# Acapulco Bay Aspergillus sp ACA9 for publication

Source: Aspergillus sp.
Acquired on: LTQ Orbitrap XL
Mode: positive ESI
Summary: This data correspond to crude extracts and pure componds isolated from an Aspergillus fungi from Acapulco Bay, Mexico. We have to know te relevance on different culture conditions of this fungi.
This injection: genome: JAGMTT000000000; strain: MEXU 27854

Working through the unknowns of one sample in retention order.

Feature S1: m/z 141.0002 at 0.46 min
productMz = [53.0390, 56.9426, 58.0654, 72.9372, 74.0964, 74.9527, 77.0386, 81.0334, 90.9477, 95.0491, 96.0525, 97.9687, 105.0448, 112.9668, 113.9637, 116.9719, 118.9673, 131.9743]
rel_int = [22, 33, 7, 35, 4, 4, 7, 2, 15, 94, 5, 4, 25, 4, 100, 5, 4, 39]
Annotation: Ion formula C6H5O2S+; adduct and structure open. Possibly formed in the source. Much of the strong signal is not assigned to this ion.

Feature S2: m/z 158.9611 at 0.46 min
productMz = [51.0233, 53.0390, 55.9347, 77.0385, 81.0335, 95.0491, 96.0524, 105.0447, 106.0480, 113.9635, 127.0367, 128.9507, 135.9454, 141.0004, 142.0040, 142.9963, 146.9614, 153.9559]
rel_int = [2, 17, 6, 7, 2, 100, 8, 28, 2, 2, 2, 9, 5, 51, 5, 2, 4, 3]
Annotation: Unassigned.

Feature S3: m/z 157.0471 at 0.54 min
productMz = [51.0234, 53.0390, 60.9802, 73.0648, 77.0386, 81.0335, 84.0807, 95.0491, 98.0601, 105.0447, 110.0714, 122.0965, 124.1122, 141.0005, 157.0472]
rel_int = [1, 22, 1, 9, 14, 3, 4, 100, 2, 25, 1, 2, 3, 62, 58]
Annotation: Fragments with one fitting formula: 105.0447 C6H5N2+, 73.0648 C4H9O+.

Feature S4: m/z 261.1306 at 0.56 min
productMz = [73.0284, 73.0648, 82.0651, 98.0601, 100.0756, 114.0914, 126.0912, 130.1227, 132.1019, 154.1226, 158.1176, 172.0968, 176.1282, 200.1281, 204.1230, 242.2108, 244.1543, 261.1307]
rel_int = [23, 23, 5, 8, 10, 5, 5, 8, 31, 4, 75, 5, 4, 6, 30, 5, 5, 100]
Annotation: Fragments with one fitting formula: 158.1176 C8H16NO2+, 154.1226 C9H16NO+, 132.1019 C6H14NO2+, 130.1227 C7H16NO+, 126.0912 C7H12NO+, 114.0914 C6H12NO+, 100.0756 C5H10NO+, 98.0601 C5H8NO+, 82.0651 C5H8N+, 73.0648 C4H9O+.

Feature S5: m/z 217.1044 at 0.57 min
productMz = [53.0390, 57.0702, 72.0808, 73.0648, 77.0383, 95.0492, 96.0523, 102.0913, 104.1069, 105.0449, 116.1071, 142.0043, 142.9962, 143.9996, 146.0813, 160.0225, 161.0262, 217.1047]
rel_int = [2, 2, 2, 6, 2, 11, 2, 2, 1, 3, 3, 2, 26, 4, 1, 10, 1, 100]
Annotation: Fragments with one fitting formula: 146.0813 C6H12NO3+, 105.0449 C6H5N2+, 77.0383 C6H5+, 73.0648 C4H9O+, 72.0808 C4H10N+, 57.0702 C4H9+, 53.0390 C4H5+.

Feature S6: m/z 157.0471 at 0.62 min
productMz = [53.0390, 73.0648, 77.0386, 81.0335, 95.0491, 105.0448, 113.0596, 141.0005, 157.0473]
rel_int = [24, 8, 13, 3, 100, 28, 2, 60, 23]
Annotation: Fragments with one fitting formula: 105.0448 C6H5N2+, 73.0648 C4H9O+.

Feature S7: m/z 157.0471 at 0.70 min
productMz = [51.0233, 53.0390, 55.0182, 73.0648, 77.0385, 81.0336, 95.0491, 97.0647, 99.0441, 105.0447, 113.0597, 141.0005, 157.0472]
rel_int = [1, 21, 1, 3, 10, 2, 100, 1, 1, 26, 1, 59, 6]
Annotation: Fragments with one fitting formula: 105.0447 C6H5N2+.

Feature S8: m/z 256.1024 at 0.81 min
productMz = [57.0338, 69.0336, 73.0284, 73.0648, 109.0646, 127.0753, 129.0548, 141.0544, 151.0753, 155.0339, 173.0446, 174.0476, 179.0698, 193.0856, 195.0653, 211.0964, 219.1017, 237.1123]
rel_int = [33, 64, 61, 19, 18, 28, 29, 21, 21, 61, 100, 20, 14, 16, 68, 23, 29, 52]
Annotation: Likely formula C8H14O8 ([M+NH4]+, ion C8H18NO8+). (p = 0.76).
Fragment ions: 173.0446 = C7H9O5+ (CH9NO3 lost); 155.0339 = C7H7O4+; 141.0544 = C7H9O3+; 129.0548 = C6H9O3+; 127.0753 = C7H11O2+; 109.0646 = C7H9O+; 73.0648 = C4H9O+; 73.0284 = C3H5O2+; 69.0336 = C4H5O+; 57.0338 = C3H5O+
